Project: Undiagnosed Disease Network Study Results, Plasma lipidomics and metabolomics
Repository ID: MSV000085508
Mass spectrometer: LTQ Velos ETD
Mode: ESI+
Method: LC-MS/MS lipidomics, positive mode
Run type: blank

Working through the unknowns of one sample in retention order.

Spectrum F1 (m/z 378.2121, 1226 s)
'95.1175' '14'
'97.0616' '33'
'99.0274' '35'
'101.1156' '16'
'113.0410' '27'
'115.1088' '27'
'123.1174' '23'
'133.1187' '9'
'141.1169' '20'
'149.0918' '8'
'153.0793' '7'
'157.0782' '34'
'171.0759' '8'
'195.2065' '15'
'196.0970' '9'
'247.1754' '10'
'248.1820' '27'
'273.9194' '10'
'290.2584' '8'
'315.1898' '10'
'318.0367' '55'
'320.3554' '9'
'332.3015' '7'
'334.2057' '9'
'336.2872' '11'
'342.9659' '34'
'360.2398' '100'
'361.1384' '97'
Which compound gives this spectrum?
Ion formula probably C17H32NO8+. This scan alone may not settle the call. Much of the strong signal is not assigned to this ion.

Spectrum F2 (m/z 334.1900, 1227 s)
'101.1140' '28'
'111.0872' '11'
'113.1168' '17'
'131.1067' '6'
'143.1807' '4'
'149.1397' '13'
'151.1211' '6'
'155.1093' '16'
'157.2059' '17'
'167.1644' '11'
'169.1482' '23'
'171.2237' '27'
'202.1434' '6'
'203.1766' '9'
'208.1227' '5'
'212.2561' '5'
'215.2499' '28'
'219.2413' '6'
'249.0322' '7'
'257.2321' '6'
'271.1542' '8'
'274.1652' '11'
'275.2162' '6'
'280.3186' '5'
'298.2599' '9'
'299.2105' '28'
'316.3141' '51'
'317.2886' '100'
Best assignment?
Low-mass fragments fit 149.1397 C5H17N4O+, 131.1067 C7H15O2+.

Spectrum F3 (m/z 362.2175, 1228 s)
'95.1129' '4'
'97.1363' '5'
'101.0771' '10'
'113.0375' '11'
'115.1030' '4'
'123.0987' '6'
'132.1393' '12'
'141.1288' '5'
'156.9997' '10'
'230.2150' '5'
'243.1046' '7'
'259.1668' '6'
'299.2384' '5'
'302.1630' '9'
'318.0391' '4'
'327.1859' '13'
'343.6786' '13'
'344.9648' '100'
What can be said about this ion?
Ion formula C17H32NO7+; adduct and structure open. This scan alone may not settle the call. Much of the strong signal is not assigned to this ion.

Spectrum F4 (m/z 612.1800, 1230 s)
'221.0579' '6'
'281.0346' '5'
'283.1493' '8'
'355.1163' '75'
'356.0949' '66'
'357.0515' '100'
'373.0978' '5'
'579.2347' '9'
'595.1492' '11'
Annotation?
Reads as siloxane background ion. This scan alone may not settle the call. Estimated probability 0.83.

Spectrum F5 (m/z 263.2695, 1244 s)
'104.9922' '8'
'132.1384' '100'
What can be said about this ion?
Ion formula probably C14H35N2O2+. Estimated probability 0.74.
Peak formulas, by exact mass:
- 132.1384 = C7H18NO+

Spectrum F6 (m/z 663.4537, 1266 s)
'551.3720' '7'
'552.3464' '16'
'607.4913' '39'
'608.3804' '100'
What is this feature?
Ion formula C42H64O4P+; adduct and structure open. This scan alone may not settle the call. Much of the strong signal is not assigned to this ion.

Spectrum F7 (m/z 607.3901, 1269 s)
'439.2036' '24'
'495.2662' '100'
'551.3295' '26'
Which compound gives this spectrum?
Likely formula C38H55O4P ([M+H]+, ion C38H56O4P+). Estimated probability 0.88.
Chance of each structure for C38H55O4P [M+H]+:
- 16% CC(C)(C)c1ccc(OP(=O)(Oc2ccc(C(C)(C)C)cc2C(C)(C)C)Oc2ccc(C(C)(C)C)cc2C(C)(C)C)cc1 (in silico)
- 4% (2-tert-butylphenyl) bis(2,4-ditert-butylphenyl) phosphate, CC(C)(C)c1ccc(OP(=O)(Oc2ccccc2C(C)(C)C)Oc2ccc(C(C)(C)C)cc2C(C)(C)C)c(C(C)(C)C)c1
- 80% other
Peak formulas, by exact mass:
- 551.3295 = C34H48O4P+ (loss of C4H8)
- 495.2662 = C30H40O4P+
- 439.2036 = C26H32O4P+

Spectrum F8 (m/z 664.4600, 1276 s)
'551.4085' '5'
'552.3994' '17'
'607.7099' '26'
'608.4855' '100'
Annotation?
Ion formula probably C42H64O4P+. What was isolated is the M+1 isotope of that ion.
